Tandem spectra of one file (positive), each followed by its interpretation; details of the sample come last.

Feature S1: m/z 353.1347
83.049 7 <C5H7O+>, 111.044 6 <C6H7O2+>, 124.076 6 <C7H10NO+>, 157.102 6 <C12H13+ (loss of C4H8N2O7)>, 164.071 8 <C9H10NO2+ (loss of C7H11NO5)>, 175.076 8 <C11H11O2+ (loss of C5H10N2O5)>,
175.115 6, 189.091 6 <C12H13O2+ (loss of C4H8N2O5)>, 201.091 9 <C13H13O2+ (loss of C3H8N2O5)>, 215.070 7 <C13H11O3+ (loss of C3H10N2O4)>, 215.107 6 <C14H15O2+ (loss of C2H6N2O5)>, 217.084 6,
227.106 6 <C15H15O2+ (loss of CH6N2O5)>, 229.086 9 <C14H13O3+ (loss of C2H8N2O4)>, 243.103 6, 245.127 6, 247.098 6, 271.100 6,
271.134 7, 273.123 7, 274.107 7 <C15H16NO4+ (loss of CH5NO3)>, 289.080 7, 289.116 16 <C12H19NO7+•>, 290.103 7 <C15H16NO5+ (loss of CH5NO2)>,
291.135 12, 293.112 6, 307.091 9, 307.128 22 <C15H19N2O5+ (loss of CH2O2)>, 308.113 7 <C15H18NO6+ (loss of CH3NO)>, 309.145 6 <C15H21N2O5+ (loss of CO2)>,
317.112 19, 335.084 19, 335.124 54 <C16H19N2O6+ (loss of H2O)>, 335.157 7, 336.108 17 <C16H18NO7+ (loss of NH3)>, 353.135 100 <precursor>
Annotation: Tentative composition C16H21N2O7+. RT 111 s.

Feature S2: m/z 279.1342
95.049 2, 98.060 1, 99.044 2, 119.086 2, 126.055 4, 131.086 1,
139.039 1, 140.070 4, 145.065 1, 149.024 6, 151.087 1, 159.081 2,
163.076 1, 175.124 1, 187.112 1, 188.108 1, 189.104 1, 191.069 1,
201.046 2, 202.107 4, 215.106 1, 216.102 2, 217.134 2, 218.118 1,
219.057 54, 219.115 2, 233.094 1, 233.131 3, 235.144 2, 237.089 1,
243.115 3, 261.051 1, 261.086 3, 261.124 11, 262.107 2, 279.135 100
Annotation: Composition C14H19N2O4+; not identified further. This scan alone may not settle the call. RT 110 s.

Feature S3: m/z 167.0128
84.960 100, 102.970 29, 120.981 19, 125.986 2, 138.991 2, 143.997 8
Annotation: Reads as inorganic or metal-containing ion. RT 111 s.

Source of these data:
Source given for the study: environmental samples
Acquired on: Q Exactive
Study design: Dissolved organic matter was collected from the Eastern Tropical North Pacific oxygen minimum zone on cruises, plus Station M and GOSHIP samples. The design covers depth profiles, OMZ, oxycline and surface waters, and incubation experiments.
Sample metadata: material: dissolved organic matter from seawater (PPL extract); extract: solid phase extraction (PPL), methanol; method: C18 reverse phase, Q Exactive, positive ESI
Project: Lab ETNP 2017 and 2018
Tags: DOM, marine metabolomes
